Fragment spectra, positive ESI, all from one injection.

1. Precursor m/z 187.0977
  pk 77.0423 5
  pk 79.0545 16 (C6H7+)
  pk 81.0698 19 (C6H9+)
  pk 82.0606 5
  pk 83.0849 8
  pk 84.9596 12
  pk 86.0594 8
  pk 93.0681 10
  pk 95.0856 62 (C7H11+ (loss of C2H4O4))
  pk 96.0882 5
  pk 97.1046 5
  pk 98.0613 5
  pk 105.0355 6
  pk 105.0725 15
  pk 109.0650 13 (C7H9O+ (loss of C2H6O3))
  pk 115.9656 5
  pk 123.0806 100 (C8H11O+ (loss of CH2O2 + H2O))
  pk 124.0842 14
  pk 124.1039 6
  pk 126.0987 8
  pk 128.0801 5
  pk 133.0415 5
  pk 133.0669 10
  pk 141.0940 38
  pk 144.1077 5
  pk 146.9972 6
  pk 150.1121 6
  pk 151.0762 30 (C9H11O2+ (loss of 2 H2O))
  pk 154.0638 5
  pk 158.0651 5
  pk 160.0861 5
  pk 161.1059 11
  pk 168.1027 5
  pk 169.0900 42
  pk 173.0960 5
  pk 187.0978 45 (C9H15O4+ (precursor))
Annotation?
Ion C9H15O4+, likely [M+H]+ of C9H14O4; structure open. A better scan would help confirm this. It comes off at 2.8 min.

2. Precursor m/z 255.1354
  pk 82.0644 10
  pk 84.0803 18 (C5H10N+)
  pk 86.0987 4
  pk 94.0649 12 (C6H8N+)
  pk 105.0358 3
  pk 105.0701 10 (C8H9+)
  pk 107.0755 3
  pk 108.0837 3
  pk 117.0536 3
  pk 117.8444 3
  pk 118.0639 2
  pk 120.0801 9
  pk 122.0606 5 (C7H8NO+)
  pk 130.0642 3
  pk 132.0811 11 (C9H10N+)
  pk 133.0907 6
  pk 134.0966 6 (C9H12N+)
  pk 144.0764 3
  pk 146.1010 4
  pk 148.1129 100 (C10H14N+)
  pk 149.1158 17
  pk 156.0903 2
  pk 158.0986 16
  pk 159.1007 3
  pk 163.1260 6
  pk 175.1249 98
  pk 176.1124 6
  pk 176.1267 10
  pk 192.1088 2
  pk 209.1328 2
  pk 219.1127 13 (C12H15N2O2+ (loss of 2 H2O))
  pk 220.1180 3
  pk 236.1311 9
  pk 237.1288 11
  pk 238.1240 4
  pk 255.1348 3 (C12H19N2O4+ (precursor))
Which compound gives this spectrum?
Ion formula probably C12H19N2O4+. Another ion of the same compound would help confirm this. It comes off at 2.6 min.

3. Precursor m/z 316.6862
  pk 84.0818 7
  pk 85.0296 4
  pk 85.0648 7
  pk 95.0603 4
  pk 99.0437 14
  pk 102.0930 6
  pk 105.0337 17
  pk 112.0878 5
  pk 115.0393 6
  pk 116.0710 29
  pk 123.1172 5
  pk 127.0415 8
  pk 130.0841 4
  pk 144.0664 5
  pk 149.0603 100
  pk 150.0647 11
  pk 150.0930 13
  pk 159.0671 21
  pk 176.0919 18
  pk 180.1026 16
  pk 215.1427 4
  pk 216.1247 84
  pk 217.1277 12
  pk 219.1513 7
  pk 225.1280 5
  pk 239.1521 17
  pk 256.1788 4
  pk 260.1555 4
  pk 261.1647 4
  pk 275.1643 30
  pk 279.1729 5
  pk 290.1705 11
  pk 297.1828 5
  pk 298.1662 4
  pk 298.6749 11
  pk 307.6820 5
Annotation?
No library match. No formula scored well. Neutral losses: H2O to 298.6749. Fragments with one fitting formula: 116.0710 C5H10NO2+, 115.0393 C5H7O3+, 84.0818 C5H10N+. It comes off at 2.7 min.

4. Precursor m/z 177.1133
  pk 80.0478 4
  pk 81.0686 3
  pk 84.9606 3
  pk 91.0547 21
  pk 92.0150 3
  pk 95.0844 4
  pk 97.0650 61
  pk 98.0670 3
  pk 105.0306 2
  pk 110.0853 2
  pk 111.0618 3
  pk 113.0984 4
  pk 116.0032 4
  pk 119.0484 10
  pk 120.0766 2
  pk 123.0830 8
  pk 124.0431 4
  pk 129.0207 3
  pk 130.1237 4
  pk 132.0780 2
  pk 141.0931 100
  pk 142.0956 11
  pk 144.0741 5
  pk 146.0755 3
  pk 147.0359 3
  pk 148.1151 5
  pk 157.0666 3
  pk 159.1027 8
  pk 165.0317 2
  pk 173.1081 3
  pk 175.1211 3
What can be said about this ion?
Ion formula C8H17O4+; adduct and structure open. A better scan would help confirm this. It comes off at 2.5 min.

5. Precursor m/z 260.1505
  pk 81.0325 2
  pk 83.0868 2
  pk 84.0909 3
  pk 85.0264 3
  pk 95.0878 3
  pk 100.0397 56 (C4H6NO2+)
  pk 101.0242 4 (C4H5O3+)
  pk 101.0430 6
  pk 113.0585 4
  pk 114.0628 2
  pk 116.0689 12
  pk 118.0520 4
  pk 119.0519 4
  pk 119.0846 2
  pk 121.0648 7 (C8H9O+)
  pk 123.0828 5
  pk 125.0958 3
  pk 127.1030 3
  pk 135.0840 3
  pk 146.0458 100 (C5H8NO4+)
  pk 147.0498 10
  pk 147.0683 5
  pk 152.1461 2
  pk 160.1015 2
  pk 165.0885 4
  pk 175.0859 3
  pk 177.0875 2
  pk 179.0062 3
  pk 181.0577 3
  pk 193.1015 3
  pk 214.1429 15
  pk 215.1451 3
  pk 220.2290 2
  pk 241.1058 3
  pk 242.1819 4
  pk 243.1857 2
What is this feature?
Ion C12H22NO5+, likely [M+H]+ of C12H21NO5; structure open. A better scan would help confirm this. It comes off at 2.8 min.

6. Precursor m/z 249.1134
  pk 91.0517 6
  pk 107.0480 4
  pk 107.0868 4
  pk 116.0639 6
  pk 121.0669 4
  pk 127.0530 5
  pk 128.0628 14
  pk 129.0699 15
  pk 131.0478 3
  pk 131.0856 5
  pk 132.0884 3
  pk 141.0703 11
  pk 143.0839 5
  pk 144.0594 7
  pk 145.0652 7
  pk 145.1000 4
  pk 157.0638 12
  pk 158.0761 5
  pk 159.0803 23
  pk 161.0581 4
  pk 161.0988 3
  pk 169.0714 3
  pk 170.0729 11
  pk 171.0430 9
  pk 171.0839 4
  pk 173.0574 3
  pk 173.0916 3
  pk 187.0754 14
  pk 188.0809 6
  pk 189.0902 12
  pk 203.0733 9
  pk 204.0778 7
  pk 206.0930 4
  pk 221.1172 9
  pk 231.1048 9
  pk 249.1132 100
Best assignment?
Ion formula C14H17O4+; adduct and structure open. A better scan would help confirm this. It comes off at 2.9 min.

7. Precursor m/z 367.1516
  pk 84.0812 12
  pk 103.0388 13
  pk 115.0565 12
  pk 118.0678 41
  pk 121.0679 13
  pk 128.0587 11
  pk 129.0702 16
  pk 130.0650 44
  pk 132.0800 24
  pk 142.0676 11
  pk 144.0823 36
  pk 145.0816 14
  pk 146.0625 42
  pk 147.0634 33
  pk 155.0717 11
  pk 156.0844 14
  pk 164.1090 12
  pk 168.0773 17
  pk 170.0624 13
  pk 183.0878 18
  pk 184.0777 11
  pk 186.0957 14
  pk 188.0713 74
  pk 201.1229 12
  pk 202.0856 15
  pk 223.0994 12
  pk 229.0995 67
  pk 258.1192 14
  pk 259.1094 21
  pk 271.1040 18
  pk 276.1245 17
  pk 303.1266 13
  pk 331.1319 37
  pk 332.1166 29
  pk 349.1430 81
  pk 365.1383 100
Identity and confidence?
Ion formula C17H23N2O7+; adduct and structure open. A better scan would help confirm this. It comes off at 2.5 min.

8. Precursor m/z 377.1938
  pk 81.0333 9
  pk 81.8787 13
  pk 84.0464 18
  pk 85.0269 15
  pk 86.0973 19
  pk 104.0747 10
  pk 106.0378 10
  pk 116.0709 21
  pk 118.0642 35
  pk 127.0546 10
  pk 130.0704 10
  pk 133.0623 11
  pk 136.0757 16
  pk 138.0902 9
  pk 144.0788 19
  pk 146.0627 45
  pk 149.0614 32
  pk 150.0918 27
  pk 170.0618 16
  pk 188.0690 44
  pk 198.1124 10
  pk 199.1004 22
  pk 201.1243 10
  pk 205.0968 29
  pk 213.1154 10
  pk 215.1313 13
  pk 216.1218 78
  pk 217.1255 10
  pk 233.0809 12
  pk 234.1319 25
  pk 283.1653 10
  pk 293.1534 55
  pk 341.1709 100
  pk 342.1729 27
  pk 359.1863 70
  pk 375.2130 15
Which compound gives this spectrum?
Ion formula probably C16H29N2O8+. A better scan would help confirm this. It comes off at 2.5 min.

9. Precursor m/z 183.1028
  pk 79.0548 5 (C6H7+)
  pk 83.0495 7 (C5H7O+)
  pk 84.9599 4
  pk 85.0682 5
  pk 87.1015 3
  pk 93.0698 8 (C7H9+ (loss of C3H6O3))
  pk 97.0649 24 (C6H9O+ (loss of C4H6O2))
  pk 99.0006 6
  pk 99.0448 26 (C5H7O2+ (loss of C5H8O))
  pk 101.0596 3
  pk 107.0476 3
  pk 109.1018 4 (C8H13+ (loss of C2H2O3))
  pk 110.0386 5
  pk 113.0568 7
  pk 119.0850 10
  pk 123.0457 4
  pk 123.0806 26 (C8H11O+ (loss of C2H4O2))
  pk 125.0602 97 (C7H9O2+ (loss of C3H6O))
  pk 126.0645 5
  pk 127.0402 6 (C6H7O3+ (loss of C4H8))
  pk 127.0761 7 (C7H11O2+ (loss of C3H4O))
  pk 137.0968 33 (C9H13O+ (loss of CH2O2))
  pk 138.0234 5
  pk 139.0377 5
  pk 139.0809 5
  pk 141.0939 5
  pk 141.9597 6
  pk 147.0811 15 (C10H11O+ (loss of 2 H2O))
  pk 153.0542 45
  pk 154.0587 9
  pk 155.1057 25
  pk 159.9686 9
  pk 165.0920 87 (C10H13O2+ (loss of H2O))
  pk 166.0945 10
  pk 167.1031 7
  pk 183.1023 100 (C10H15O3+ (precursor))
What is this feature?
Ion C10H15O3+, likely [M+H]+ of C10H14O3; structure open. It comes off at 2.7 min.

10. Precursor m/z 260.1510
  pk 76.0731 7
  pk 85.0097 8
  pk 86.0521 7
  pk 88.0760 8 (C4H10NO+)
  pk 95.0507 12
  pk 97.0665 19
  pk 100.0424 23
  pk 102.0559 8 (C4H8NO2+)
  pk 103.0492 7
  pk 105.0678 9
  pk 111.0834 10
  pk 116.0712 96 (C5H10NO2+)
  pk 120.0816 100 (C8H10N+)
  pk 127.1003 14
  pk 132.0421 7
  pk 140.0456 9
  pk 146.0460 85 (C5H8NO4+)
  pk 147.0453 9 (C9H7O2+)
  pk 163.0490 11
  pk 165.0720 7
  pk 168.0729 7
  pk 174.0993 13
  pk 174.1531 8
  pk 176.1259 8
  pk 181.0352 7
  pk 186.0545 7
  pk 194.1266 8
  pk 198.1499 10 (C11H20NO2+ (loss of CH2O3))
  pk 207.0995 9
  pk 210.0368 7
  pk 214.1456 22 (C11H20NO3+ (loss of CH2O2))
  pk 216.1597 27 (C11H22NO3+ (loss of CO2))
  pk 236.0479 7
  pk 240.1316 8
  pk 241.2018 7
  pk 242.1704 8
Annotation?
Ion formula probably C12H22NO5+. It comes off at 2.8 min.

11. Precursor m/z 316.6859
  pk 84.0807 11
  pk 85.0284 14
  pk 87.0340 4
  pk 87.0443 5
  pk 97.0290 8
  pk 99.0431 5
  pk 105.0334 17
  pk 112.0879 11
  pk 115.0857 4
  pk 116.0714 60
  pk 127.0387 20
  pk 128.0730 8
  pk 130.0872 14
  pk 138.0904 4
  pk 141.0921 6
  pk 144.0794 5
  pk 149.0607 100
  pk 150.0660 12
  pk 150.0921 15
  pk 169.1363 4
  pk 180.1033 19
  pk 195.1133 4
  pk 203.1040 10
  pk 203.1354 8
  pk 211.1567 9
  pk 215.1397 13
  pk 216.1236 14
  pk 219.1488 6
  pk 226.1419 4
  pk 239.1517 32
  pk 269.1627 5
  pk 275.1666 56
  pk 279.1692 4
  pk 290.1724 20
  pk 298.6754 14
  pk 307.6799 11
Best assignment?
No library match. No formula scored well. Neutral losses: H2O to 298.6754. Fragments with one fitting formula: 116.0714 C5H10NO2+, 97.0290 C5H5O2+, 87.0443 C4H7O2+, 85.0284 C4H5O2+, 84.0807 C5H10N+. It comes off at 2.6 min.

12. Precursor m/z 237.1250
  pk 77.9313 7
  pk 83.0514 5
  pk 84.0805 31 (C5H10N+)
  pk 96.0672 8
  pk 99.0425 6
  pk 105.0356 22
  pk 105.0683 6
  pk 120.0464 6
  pk 120.0821 15 (C8H10N+)
  pk 121.0638 7
  pk 122.0621 5
  pk 129.0694 12
  pk 131.0854 11 (C10H11+)
  pk 133.0909 19
  pk 136.0755 7 (C8H10NO+)
  pk 144.0755 5
  pk 146.0335 7
  pk 146.0967 10 (C10H12N+ (loss of C2H5NO3))
  pk 148.1128 100 (C10H14N+ (loss of C2H3NO3))
  pk 149.1170 26
  pk 151.0565 5
  pk 158.0770 7
  pk 158.0963 9 (C11H12N+ (loss of CH5NO3))
  pk 163.0745 21
  pk 163.1237 20 (C10H15N2+ (loss of C2H2O3))
  pk 165.0573 8
  pk 173.0941 5
  pk 174.0908 5
  pk 175.1247 63 (C11H15N2+ (loss of CH2O3))
  pk 176.1098 7
  pk 176.1423 6
  pk 179.0524 6
  pk 182.1187 6 (C10H16NO2+ (loss of C2HNO))
  pk 193.1481 6
  pk 205.1096 5
  pk 213.1479 6
What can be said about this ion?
Ion formula probably C12H17N2O3+. It comes off at 2.5 min.

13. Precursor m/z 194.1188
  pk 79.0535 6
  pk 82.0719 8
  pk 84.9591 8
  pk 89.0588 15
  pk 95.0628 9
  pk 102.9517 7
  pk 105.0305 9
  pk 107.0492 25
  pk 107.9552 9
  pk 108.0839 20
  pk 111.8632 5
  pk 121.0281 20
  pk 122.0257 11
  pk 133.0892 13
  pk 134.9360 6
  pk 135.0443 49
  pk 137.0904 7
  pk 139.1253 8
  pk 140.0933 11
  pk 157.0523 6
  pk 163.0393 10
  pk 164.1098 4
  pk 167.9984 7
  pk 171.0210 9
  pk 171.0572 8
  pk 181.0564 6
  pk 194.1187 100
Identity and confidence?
Ion C11H16NO2+, likely [M+H]+ of C11H15NO2; structure open. It comes off at 2.5 min.

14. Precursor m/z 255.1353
  pk 82.0646 8 (C5H8N+)
  pk 84.0804 26 (C5H10N+)
  pk 91.0534 6
  pk 93.0592 3
  pk 94.0623 5
  pk 95.0585 4
  pk 96.0810 8 (C6H10N+)
  pk 103.0564 5
  pk 105.0695 17 (C8H9+)
  pk 106.0773 4
  pk 111.0907 3
  pk 118.0657 6 (C8H8N+)
  pk 129.0717 4
  pk 130.0657 5 (C9H8N+)
  pk 131.0842 7
  pk 132.0809 11 (C9H10N+)
  pk 134.0963 5 (C9H12N+)
  pk 136.1130 3
  pk 137.1061 3
  pk 143.8159 3
  pk 146.0973 9 (C10H12N+)
  pk 148.1123 82 (C10H14N+)
  pk 149.1182 13
  pk 158.0971 24 (C11H12N+ (loss of CH7NO4))
  pk 159.0993 4
  pk 160.1020 6
  pk 163.0730 3
  pk 163.1255 7
  pk 175.1248 100
  pk 176.1263 13
  pk 215.0519 3
  pk 217.0025 3
  pk 218.0958 3
  pk 219.1170 7
  pk 236.1282 23
  pk 237.1255 6 (C12H17N2O3+ (loss of H2O))
What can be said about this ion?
Ion formula C12H19N2O4+; adduct and structure open. It comes off at 2.5 min.

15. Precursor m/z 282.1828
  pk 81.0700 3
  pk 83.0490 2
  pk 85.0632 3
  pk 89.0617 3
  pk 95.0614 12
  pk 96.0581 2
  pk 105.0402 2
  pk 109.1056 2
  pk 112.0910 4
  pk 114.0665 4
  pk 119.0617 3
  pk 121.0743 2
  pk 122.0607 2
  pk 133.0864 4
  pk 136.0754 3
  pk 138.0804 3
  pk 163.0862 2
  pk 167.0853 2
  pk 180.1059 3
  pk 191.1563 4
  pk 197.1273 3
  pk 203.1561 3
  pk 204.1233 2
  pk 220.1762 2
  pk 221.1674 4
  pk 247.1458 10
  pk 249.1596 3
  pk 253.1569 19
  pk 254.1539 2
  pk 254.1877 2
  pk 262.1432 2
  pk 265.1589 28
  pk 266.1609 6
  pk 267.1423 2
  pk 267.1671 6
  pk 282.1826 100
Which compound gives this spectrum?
Ion formula probably C14H24N3O3+. A better scan would help confirm this. It comes off at 2.7 min.

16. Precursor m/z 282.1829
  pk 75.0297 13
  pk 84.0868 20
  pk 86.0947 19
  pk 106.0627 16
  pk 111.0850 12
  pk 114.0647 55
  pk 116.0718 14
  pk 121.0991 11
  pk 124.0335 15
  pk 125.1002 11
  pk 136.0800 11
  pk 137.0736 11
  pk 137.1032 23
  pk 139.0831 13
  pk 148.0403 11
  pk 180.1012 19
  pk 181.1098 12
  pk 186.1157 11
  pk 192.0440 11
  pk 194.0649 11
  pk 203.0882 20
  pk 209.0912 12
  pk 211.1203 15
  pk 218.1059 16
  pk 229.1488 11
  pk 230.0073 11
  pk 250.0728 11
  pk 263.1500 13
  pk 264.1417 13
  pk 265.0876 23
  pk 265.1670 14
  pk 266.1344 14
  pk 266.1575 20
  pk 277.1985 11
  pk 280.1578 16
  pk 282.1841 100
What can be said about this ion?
Ion formula probably C14H24N3O3+. A better scan would help confirm this. Some main peaks are unassigned, so the spectrum may be mixed. It comes off at 2.7 min.

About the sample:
Organism: Homo sapiens
MS platform: maXis
Study design: Longitudinal fecal metabolomics of human infant stool samples collected at about months of age. The design is observational, with sample groups such as delivery mode (C-section or vaginal) and recent antibiotic use.
Treatment: antibiotic use within <6 months
Clinical group: vaginal birth
Extract: 90% EtOH
Material: stool
Title: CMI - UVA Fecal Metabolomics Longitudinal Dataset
Keywords: CMI, GNPS, Fecal, Metabolomics
